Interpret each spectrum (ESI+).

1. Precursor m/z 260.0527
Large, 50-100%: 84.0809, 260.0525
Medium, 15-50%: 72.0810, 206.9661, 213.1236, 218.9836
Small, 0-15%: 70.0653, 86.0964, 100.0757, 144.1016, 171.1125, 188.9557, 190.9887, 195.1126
Tentative composition C6H15NO8P+. This spectrum alone may not be enough to confirm it. Confidence 0.78. RT = 16 s.
Structure candidates for C6H14NO8P [M+H]+, most likely first: glycero-3-phosphoserine, NC(COP(=O)(O)OCC(O)CO)C(=O)O, p=0.52 | NC(COP(=O)(O)OC(CO)CO)C(=O)O, p=0.03 | none of these, p=0.45
Peak formulas, by exact mass: 70.0653 C4H8N+ | 72.0810 C4H10N+ | 84.0809 C5H10N+ | 86.0964 C5H12N+ | 100.0757 C5H10NO+ | 260.0525 C6H15NO8P+ (precursor)

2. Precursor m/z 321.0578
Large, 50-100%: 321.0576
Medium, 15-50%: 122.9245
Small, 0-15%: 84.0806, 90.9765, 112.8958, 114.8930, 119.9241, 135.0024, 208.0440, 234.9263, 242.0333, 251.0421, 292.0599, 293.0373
Small ions: 84.0806 C5H10N+. No formula scored well. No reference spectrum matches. RT = 16 s

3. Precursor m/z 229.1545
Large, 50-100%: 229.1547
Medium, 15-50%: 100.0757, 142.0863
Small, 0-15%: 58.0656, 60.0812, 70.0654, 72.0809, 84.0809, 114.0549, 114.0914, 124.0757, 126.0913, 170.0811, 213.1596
[M]+ of C11H21N2O3; best candidate, uncertain: Tmap, CC(C(=O)N1CCCC1C(=O)[O-])[N+](C)(C)C. Confidence 0.68. RT = 16 s.
Structure candidates for C11H20N2O3 [M]+, most likely first: Tmap, CC(C(=O)N1CCCC1C(=O)[O-])[N+](C)(C)C, p=0.68 | none of these, p=0.32
Peak formulas, by exact mass: 58.0656 C3H8N+ | 60.0812 C3H10N+ | 70.0654 C4H8N+ | 100.0757 C5H10NO+ | 114.0549 C5H8NO2+ | 114.0914 C6H12NO+ | 124.0757 C7H10NO+ | 142.0863 C7H12NO2+ loss of C4H9NO | 170.0811 C8H12NO3+ loss of C3H9N | 229.1547 C11H21N2O3+ (precursor)

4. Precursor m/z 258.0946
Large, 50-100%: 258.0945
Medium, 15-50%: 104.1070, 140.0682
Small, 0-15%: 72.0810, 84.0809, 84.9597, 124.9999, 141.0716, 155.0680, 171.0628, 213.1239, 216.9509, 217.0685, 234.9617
Tentative composition C9H17NNaO6+. This ion alone may not settle the call. Confidence 0.76. RT = 17 s.
Peak formulas, by exact mass: 72.0810 C4H10N+ | 84.0809 C5H10N+ | 104.1070 C5H14NO+ | 140.0682 C5H11NNaO2+ | 155.0680 C6H12NaO3+ | 171.0628 C6H12NaO4+ loss of C3H5NO2 | 217.0685 C7H14NaO6+ loss of C2H3N | 258.0945 C9H17NNaO6+ (precursor)

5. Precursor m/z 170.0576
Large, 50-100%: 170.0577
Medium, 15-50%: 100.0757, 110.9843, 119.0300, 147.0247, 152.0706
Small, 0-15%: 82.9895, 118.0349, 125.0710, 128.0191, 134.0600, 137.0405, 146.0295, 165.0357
Tentative composition C6H13KNO2+. This ion alone may not settle the call. RT = 17 s

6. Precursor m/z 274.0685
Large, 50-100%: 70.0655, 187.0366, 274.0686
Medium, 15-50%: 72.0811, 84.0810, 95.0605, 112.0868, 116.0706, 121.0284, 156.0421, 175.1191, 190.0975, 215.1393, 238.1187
Small ions: 116.0706 C5H10NO2+, 112.0868 C5H10N3+, 95.0605 C5H7N2+, 84.0810 C5H10N+, 72.0811 C4H10N+, 70.0655 C4H8N+. No formula scored well. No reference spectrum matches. RT = 17 s

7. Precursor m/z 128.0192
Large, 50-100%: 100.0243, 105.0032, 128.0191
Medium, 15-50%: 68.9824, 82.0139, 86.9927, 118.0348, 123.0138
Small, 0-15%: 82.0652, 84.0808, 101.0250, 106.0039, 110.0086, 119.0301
Reads as magnesium adduct ion (MgC3H6NO3+). Confidence 0.73. RT = 18 s

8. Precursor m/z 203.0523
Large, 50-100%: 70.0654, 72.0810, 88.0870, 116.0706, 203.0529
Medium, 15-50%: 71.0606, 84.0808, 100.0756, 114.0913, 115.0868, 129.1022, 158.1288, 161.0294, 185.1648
Small ions: 71.0606 C3H7N2+. No formula scored well. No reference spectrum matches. RT = 19 s

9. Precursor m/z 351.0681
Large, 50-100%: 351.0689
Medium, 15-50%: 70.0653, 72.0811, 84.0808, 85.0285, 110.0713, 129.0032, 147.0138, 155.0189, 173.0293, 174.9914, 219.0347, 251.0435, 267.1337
Small ions: 110.0713 C5H8N3+, 85.0285 C4H5O2+, 84.0808 C5H10N+, 72.0811 C4H10N+, 70.0653 C4H8N+. No formula scored well. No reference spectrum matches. RT = 19 s

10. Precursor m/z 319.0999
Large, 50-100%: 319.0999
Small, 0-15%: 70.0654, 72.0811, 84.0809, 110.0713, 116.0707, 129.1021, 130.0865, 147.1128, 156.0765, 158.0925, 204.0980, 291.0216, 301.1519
Small ions: 158.0925 C6H12N3O2+, 156.0765 C6H10N3O2+, 130.0865 C6H12NO2+, 129.1021 C6H13N2O+, 116.0707 C5H10NO2+, 110.0713 C5H8N3+, 84.0809 C5H10N+, 72.0811 C4H10N+, 70.0654 C4H8N+. No formula scored well. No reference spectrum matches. RT = 20 s

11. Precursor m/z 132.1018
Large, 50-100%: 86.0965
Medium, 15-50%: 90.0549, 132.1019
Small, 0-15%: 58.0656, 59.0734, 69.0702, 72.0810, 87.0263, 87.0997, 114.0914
Tentatively Leucine, CC(C)CC(N)C(=O)O or a related isomer (C6H13NO2, [M+H]+). Confidence 0.55. RT = 21 s.
Structure candidates for C6H13NO2 [M+H]+, most likely first: Leucine, CC(C)CC(N)C(=O)O, p=0.55 | Isoleucine, CCC(C)C(N)C(=O)O, p=0.06 | none of these, p=0.39
Peak formulas, by exact mass: 69.0702 C5H9+ loss of CH5NO2 | 86.0965 C5H12N+ loss of CH2O2 | 90.0549 C3H8NO2+ loss of C3H6 | 132.1019 C6H14NO2+ (precursor)

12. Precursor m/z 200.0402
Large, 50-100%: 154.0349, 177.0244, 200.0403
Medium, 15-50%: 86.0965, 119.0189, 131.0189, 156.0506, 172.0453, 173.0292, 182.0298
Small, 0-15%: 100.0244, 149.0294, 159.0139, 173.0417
Mass differences fit H2O to 182.0298, HCN to 173.0292, CO to 172.0453, CH2O2 to 154.0349. No formula scored well. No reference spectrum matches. RT = 21 s

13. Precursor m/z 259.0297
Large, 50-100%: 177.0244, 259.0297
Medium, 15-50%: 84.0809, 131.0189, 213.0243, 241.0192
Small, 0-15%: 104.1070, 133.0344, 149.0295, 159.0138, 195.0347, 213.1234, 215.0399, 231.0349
Mass differences fit H2O to 241.0192, CO to 231.0349, CO2 to 215.0399, CH2O2 to 213.0243. No formula scored well. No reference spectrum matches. RT = 22 s

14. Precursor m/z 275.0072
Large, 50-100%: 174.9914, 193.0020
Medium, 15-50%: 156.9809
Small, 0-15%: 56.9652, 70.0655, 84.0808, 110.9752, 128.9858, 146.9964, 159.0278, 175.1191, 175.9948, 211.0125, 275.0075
Likely metal adduct ion. Confidence 0.89. RT = 22 s

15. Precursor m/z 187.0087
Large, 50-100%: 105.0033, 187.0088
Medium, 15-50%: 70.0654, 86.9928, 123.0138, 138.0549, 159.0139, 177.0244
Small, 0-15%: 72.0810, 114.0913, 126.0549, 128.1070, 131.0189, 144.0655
Mass differences fit CO to 159.0139. No formula scored well. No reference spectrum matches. RT = 22 s

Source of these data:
Source: Homo sapiens
MS platform: Q Exactive
Preparation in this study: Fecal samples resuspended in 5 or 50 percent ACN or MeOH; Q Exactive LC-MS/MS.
This injection: extract: 50% methanol; material: feces
Project: Fecal characterization test dataset
